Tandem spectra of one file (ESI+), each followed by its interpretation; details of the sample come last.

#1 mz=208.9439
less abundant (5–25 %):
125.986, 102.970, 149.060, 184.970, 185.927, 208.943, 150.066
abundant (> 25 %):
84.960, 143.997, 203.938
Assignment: Reads as inorganic or metal-containing ion. Observed at 291 s.

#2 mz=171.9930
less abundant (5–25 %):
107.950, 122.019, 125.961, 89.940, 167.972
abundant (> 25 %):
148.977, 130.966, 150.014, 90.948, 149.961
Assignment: Reads as inorganic or metal-containing ion. Observed at 293 s.

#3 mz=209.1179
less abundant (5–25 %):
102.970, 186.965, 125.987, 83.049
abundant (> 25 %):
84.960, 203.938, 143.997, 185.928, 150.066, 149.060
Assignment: Ion formula C12H17O3+; adduct and structure open. This scan alone may not settle the call. Some main peaks are unassigned, so the spectrum may be mixed. Observed at 294 s.

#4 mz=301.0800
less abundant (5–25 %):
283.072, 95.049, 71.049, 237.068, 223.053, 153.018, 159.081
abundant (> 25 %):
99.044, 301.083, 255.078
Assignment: Fragments with one fitting formula: 99.044 C5H7O2+, 95.049 C6H7O+, 71.049 C4H7O+. Observed at 295 s.

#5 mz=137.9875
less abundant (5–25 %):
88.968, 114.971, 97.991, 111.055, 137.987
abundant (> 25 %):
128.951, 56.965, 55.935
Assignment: Reads as inorganic or metal-containing ion. Observed at 297 s.

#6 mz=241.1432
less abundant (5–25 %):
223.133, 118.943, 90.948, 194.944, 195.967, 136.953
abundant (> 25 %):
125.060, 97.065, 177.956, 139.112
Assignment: Best ion formula, uncertain: C13H21O4+. This ion alone may not settle the call. Observed at 301 s.
Assigned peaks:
- 97.065 C6H9O+
- 125.060 C7H9O2+
- 139.112 C9H15O+
- 223.133 C13H19O3+ loss of H2O

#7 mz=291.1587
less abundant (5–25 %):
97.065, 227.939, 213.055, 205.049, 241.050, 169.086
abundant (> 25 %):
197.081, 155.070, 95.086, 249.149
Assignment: Ion C17H23O4+, likely [M+H]+ of C17H22O4; structure open. Observed at 302 s.
Assigned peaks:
- 95.086 C7H11+
- 97.065 C6H9O+
- 155.070 C8H11O3+
- 169.086 C9H13O3+
- 197.081 C10H13O4+ loss of C7H10
- 205.049 C11H9O4+ loss of C6H14
- 249.149 C15H21O3+ loss of C2H2O

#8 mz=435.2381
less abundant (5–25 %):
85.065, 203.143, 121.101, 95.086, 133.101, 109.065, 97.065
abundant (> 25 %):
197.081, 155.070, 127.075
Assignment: Likely Verrucosidinol, COc1c(C)c(C(C)(O)C(O)C(C)=CC(C)=CC2(C)OC(C)C3(C)OC23)oc(=O)c1C or a close isomer (C24H34O7, [M+H]+). Observed at 303 s.
Structure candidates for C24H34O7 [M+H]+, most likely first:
- 0.30 Penicyrone B, COc1c(C)c(C(C)(O)C=C(C)C(O)C(C)=CC2(C)OC(C)C3(C)OC23)oc(=O)c1C
- 0.10 Verrucosidinol, COc1c(C)c(C(C)(O)C(O)C(C)=CC(C)=CC2(C)OC(C)C3(C)OC23)oc(=O)c1C
- 0.07 Methyl norpenicyrone, COc1cc(=O)oc(C(C)(O)C=C(C)C(OC)C(C)=CC2(C)OC(C)C3(C)OC23)c1C
- 0.04 COc1c(C)c(C(C)=CC(C)=CC(C)(O)C(O)C2(C)OC(C)C3(C)OC32)oc(=O)c1C (in silico)
- 0.49 something else
Assigned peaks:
- 85.065 C5H9O+
- 95.086 C7H11+
- 97.065 C6H9O+
- 109.065 C7H9O+
- 121.101 C9H13+
- 127.075 C7H11O2+
- 133.101 C10H13+
- 155.070 C8H11O3+
- 197.081 C10H13O4+
- 203.143 C14H19O+

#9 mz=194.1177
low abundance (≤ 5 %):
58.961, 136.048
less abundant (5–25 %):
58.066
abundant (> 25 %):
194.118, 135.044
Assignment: Tentatively (4-carboxyphenyl)methyl-trimethylazanium, C[N+](C)(C)Cc1ccc(C(=O)O)cc1 (C11H16NO2, [M]+). Observed at 303 s.
Structure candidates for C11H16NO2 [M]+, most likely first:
- 0.57 (4-carboxyphenyl)methyl-trimethylazanium, C[N+](C)(C)Cc1ccc(C(=O)O)cc1
- 0.06 (3-carboxyphenyl)methyl-trimethylazanium, C[N+](C)(C)Cc1cccc(C(=O)O)c1
- 0.37 something else
Assigned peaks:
- 58.066 C3H8N+
- 135.044 C8H7O2+ loss of C3H9N
- 194.118 C11H16NO2+ (precursor)

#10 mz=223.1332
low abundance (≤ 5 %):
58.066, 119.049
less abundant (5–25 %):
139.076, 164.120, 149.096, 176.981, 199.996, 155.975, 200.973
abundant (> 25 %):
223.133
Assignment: Best ion formula, uncertain: C13H19O3+. Observed at 304 s.
Assigned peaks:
- 119.049 C8H7O+
- 139.076 C8H11O2+ loss of C5H8O
- 149.096 C10H13O+ loss of C3H6O2
- 164.120 C11H16O+•
- 223.133 C13H19O3+ (precursor)

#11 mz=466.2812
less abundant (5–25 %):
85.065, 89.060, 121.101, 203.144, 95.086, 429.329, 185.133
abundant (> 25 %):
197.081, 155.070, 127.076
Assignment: Ion C25H40NO7+, likely [M+NH4]+ of C25H36O7; structure open. Observed at 304 s.
Structure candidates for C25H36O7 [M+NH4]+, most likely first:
- 0.21 Methyl isoverrucosidinol, COc1c(C)c(C(C)(O)C(OC)C(C)=CC(C)=CC2(C)OC(C)C3(C)OC23)oc(=O)c1C
- 0.08 Methyl penicyrone, COc1c(C)c(C(C)(O)C=C(C)C(OC)C(C)=CC2(C)OC(C)C3(C)OC23)oc(=O)c1C
- 0.71 something else
Assigned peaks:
- 85.065 C5H9O+
- 95.086 C7H11+
- 121.101 C9H13+
- 127.076 C7H11O2+
- 155.070 C8H11O3+
- 185.133 C14H17+
- 197.081 C10H13O4+
- 203.144 C14H19O+

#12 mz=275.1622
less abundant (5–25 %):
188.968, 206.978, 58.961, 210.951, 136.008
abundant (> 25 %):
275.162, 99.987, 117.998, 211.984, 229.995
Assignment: Best ion formula, uncertain: C15H24NaO3+. This ion alone may not settle the call. Some main peaks are unassigned, so the spectrum may be mixed. Observed at 307 s.

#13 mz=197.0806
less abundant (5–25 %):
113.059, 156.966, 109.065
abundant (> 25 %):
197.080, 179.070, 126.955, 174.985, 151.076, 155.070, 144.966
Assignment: Ion formula C10H13O4+; adduct and structure open. May be an in-source fragment. Observed at 308 s.

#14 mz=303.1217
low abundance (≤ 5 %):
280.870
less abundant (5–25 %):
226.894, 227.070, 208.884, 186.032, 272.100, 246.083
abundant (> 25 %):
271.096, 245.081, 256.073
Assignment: Mass differences fit CH4O to 271.096. Candidate ion formulas, none certain: C17H19O5+ 0.67. Top candidate: [M+H]+ of C17H18O5. Under C17H19O5+: main product ions: 271.096 C16H15O4+, 245.081 C14H13O4+, 227.070 C14H11O3+. Observed at 310 s.

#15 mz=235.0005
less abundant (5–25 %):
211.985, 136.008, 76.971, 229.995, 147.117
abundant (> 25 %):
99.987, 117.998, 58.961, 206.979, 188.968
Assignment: Reads as inorganic or metal-containing ion. Observed at 310 s.

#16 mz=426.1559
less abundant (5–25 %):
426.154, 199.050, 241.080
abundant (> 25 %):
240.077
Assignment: Ion C24H20N5O3+, likely [M+H]+ of C24H19N5O3; structure open. Observed at 311 s.
Structure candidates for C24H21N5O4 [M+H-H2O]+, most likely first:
- 0.07 Cottoquinazoline F, CC1NC2N(C1=O)c1ccccc1C21CC2C(=O)N(C)C(O1)c1nc3ccccc3c(=O)n12
- 0.03 Fumiquinazoline, CC1NC2N(C1=O)c1ccccc1C21CC2C(=O)NC(C)(O1)c1nc3ccccc3c(=O)n12
- 0.90 something else
Assigned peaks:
- 199.050 C11H7N2O2+
- 240.077 C13H10N3O2+
- 426.154 C24H20N5O3+ (precursor)

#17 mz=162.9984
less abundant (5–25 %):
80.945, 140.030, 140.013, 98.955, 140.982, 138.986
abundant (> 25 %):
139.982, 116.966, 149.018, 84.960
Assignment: Reads as inorganic or metal-containing ion. Observed at 314 s.

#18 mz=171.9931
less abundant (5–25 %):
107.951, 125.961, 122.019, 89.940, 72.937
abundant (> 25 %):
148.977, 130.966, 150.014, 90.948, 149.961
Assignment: Reads as inorganic or metal-containing ion. Observed at 315 s.

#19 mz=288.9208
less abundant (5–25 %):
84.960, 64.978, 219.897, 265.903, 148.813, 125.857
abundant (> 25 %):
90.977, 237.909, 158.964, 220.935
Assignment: Reads as inorganic or metal-containing ion. Observed at 315 s.

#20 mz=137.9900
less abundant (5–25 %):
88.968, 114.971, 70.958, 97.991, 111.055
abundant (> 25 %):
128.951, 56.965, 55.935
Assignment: Reads as inorganic or metal-containing ion. Observed at 319 s.

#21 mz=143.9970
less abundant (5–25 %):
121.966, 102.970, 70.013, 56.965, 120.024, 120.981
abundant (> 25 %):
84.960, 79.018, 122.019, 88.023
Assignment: Fragments with one fitting formula: 79.018 C5H3O+. Observed at 319 s.

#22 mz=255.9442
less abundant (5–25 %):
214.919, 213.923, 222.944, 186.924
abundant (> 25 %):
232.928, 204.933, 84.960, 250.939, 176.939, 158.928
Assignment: Reads as inorganic or metal-containing ion. Observed at 323 s.

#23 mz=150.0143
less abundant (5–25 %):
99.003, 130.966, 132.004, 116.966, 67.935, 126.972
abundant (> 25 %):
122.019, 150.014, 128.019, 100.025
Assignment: Mass differences fit H2O to 132.004, CO to 122.019. Observed at 325 s.

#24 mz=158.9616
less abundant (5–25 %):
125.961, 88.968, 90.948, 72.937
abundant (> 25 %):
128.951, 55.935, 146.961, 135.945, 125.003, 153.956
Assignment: Reads as inorganic or metal-containing ion. Observed at 326 s.

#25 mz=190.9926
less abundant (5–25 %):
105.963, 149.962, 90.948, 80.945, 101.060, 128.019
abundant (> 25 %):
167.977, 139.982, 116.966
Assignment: Reads as inorganic or metal-containing ion. Observed at 327 s.

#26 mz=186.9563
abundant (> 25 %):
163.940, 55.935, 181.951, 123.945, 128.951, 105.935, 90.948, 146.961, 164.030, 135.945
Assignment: Reads as inorganic or metal-containing ion. Observed at 327 s.

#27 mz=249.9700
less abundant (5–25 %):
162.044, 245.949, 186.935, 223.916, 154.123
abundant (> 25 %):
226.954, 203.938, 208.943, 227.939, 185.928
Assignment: Reads as inorganic or metal-containing ion. Observed at 328 s.

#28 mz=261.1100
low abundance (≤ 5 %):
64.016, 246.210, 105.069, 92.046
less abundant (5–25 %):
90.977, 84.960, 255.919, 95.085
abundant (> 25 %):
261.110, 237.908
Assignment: Reads as inorganic or metal-containing ion. Observed at 329 s.

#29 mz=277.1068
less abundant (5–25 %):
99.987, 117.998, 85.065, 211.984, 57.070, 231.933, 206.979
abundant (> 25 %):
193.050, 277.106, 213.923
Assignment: [M+H]+ of C15H16O5; a weak lead is 7-[(3,3-dimethyloxiran-2-yl)methoxy]-6-methoxychromen-2-one, COc1cc2ccc(=O)oc2cc1OCC1OC1(C)C or something close to it. Observed at 329 s.
Assigned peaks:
- 57.070 C4H9+
- 85.065 C5H9O+
- 193.050 C10H9O4+ loss of C5H8O
- 277.106 C15H17O5+ (precursor)

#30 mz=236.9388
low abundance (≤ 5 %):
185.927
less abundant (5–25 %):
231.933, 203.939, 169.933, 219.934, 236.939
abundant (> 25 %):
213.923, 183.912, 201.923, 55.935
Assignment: Reads as inorganic or metal-containing ion. Observed at 330 s.

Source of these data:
Mass spectrometer: Q-Exactive plus
Material: NIH standard mixture
Run type: standard
Dose: concentration level 2
Method: MS1 resolution 17K, TOP8
Project: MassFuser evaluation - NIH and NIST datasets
